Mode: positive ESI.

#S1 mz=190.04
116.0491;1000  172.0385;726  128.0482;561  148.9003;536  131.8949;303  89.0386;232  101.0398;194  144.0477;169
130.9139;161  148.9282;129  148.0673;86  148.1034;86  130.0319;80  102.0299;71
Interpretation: Reads as inorganic or metal-containing ion. A better scan would help confirm this. RT 4.3 min.

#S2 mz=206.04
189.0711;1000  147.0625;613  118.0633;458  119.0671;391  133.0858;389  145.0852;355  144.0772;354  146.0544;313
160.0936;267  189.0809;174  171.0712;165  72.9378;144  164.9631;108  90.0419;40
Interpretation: Reads as siloxane background ion. A better scan would help confirm this. RT 4.3 min.

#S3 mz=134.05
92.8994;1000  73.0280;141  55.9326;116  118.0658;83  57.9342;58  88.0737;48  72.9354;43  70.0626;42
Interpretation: Reads as inorganic or metal-containing ion. RT 4.3 min.

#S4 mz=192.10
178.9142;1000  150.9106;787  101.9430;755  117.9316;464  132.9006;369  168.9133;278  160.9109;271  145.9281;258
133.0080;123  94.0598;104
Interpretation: Reads as inorganic or metal-containing ion. A better scan would help confirm this. RT 4.3 min.

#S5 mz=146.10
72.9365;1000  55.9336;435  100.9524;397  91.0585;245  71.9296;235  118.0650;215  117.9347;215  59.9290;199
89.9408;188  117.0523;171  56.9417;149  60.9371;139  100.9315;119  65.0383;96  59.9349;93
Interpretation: Reads as inorganic or metal-containing ion. RT 4.3 min.

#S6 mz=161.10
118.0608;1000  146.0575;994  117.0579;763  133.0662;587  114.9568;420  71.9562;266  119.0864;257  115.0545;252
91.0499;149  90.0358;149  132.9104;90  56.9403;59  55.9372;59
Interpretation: Reads as inorganic or metal-containing ion. A better scan would help confirm this. RT 4.3 min.

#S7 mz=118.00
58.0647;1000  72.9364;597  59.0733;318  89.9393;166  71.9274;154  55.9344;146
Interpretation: Reads as inorganic or metal-containing ion. RT 4.3 min.

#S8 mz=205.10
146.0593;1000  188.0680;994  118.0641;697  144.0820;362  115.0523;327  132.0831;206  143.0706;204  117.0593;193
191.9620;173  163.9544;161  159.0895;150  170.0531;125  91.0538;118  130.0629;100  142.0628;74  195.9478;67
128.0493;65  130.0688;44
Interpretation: Reads as inorganic or metal-containing ion. A better scan would help confirm this. RT 4.3 min.

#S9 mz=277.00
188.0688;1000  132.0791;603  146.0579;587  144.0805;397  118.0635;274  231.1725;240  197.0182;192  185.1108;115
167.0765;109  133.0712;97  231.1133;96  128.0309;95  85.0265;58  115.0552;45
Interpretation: Reads as inorganic or metal-containing ion. A better scan would help confirm this. RT 4.3 min.

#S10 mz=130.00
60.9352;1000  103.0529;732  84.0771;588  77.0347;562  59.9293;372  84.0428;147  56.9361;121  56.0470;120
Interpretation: Reads as inorganic or metal-containing ion. A better scan would help confirm this. RT 4.3 min.

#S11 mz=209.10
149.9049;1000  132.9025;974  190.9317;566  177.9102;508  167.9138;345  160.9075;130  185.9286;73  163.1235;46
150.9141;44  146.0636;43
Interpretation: Reads as inorganic or metal-containing ion. The spectrum may be mixed. RT 4.3 min.

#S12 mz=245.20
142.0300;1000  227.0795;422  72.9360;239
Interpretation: Reads as inorganic or metal-containing ion. A better scan would help confirm this. RT 4.3 min.

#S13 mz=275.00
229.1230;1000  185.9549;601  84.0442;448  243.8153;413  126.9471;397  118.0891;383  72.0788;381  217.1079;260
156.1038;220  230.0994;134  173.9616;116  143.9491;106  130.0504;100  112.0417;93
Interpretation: Reads as inorganic or metal-containing ion. A better scan would help confirm this. RT 4.3 min.

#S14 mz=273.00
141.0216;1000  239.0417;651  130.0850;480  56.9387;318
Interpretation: Reads as inorganic or metal-containing ion. A better scan would help confirm this. RT 4.3 min.

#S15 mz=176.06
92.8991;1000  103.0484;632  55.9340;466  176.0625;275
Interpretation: Reads as inorganic or metal-containing ion. A better scan would help confirm this. RT 4.3 min.

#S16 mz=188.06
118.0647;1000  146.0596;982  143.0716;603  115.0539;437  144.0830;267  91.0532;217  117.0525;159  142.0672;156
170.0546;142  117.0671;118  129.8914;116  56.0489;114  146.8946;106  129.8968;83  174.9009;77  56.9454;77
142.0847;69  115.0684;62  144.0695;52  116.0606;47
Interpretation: Reads as inorganic or metal-containing ion. A better scan would help confirm this. RT 4.3 min.

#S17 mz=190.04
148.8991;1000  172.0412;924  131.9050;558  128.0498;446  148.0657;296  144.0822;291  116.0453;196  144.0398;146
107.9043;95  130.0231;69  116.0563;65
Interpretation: Reads as inorganic or metal-containing ion. A better scan would help confirm this. RT 4.3 min.

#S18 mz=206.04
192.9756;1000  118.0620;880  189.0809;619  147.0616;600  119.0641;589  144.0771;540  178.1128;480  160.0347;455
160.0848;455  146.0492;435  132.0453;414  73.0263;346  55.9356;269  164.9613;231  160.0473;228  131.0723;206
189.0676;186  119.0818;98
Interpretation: Reads as siloxane background ion. A better scan would help confirm this. RT 4.3 min.

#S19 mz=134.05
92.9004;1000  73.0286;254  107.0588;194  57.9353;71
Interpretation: Reads as inorganic or metal-containing ion. A better scan would help confirm this. RT 4.3 min.

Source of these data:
Source: Mus musculus
Mass spectrometer: ABI Sciex 5600 TripleTOF
Sample: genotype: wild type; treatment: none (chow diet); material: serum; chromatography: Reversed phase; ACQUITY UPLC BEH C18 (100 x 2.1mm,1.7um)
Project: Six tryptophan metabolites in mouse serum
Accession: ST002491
